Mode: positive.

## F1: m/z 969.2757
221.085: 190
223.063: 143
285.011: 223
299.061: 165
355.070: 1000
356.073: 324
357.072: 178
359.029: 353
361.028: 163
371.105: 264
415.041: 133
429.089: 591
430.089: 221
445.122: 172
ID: Likely siloxane background ion. Estimated probability 0.95. Eluted at 665 s.

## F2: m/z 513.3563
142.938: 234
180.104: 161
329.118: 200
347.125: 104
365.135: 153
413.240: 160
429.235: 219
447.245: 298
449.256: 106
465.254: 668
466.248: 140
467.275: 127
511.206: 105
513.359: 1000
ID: Formula: undetermined. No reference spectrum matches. Eluted at 347 s.

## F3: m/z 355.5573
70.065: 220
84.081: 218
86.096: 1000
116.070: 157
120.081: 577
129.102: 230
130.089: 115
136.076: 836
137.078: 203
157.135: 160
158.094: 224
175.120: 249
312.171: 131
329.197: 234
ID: Fragments with one fitting formula: 136.076 C8H10NO+, 129.102 C6H13N2O+, 120.081 C8H10N+, 86.096 C5H12N+, 84.081 C5H10N+, 70.065 C4H8N+. Possible markers: 136.076 (tyrosine immonium), 120.081 (phenylalanine immonium), 86.096 (leucine or isoleucine immonium). Formula: undetermined. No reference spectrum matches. Eluted at 208 s.

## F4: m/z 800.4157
101.070: 332 "C4H9N2O+"
157.099: 137
185.094: 124 "C11H11N3+•"
225.124: 147 "C11H17N2O3+"
226.119: 222 "C10H16N3O3+"
313.148: 363
314.155: 118 "C10H24N3O8+"
398.242: 152
426.236: 333
427.240: 127
555.277: 429
669.322: 141
670.293: 131 "C29H44N5O13+ (C5H14N4 lost)"
800.415: 1000 "C34H58N9O13+ precursor"
ID: Best ion formula, uncertain: C34H58N9O13+. Estimated probability 0.70. Eluted at 225 s.

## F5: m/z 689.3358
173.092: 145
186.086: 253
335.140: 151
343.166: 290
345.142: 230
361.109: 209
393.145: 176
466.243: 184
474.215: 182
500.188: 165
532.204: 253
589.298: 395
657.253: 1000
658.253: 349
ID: Fragments with one fitting formula: 173.092 C7H13N2O3+. Formula: undetermined. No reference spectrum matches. Eluted at 245 s.

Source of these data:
Species: Acinonyx jubatus
Instrument: maXis
Health: unhealthy
Time: Day 17
Method: C18 positive ESI maXis
Material: feces
Title: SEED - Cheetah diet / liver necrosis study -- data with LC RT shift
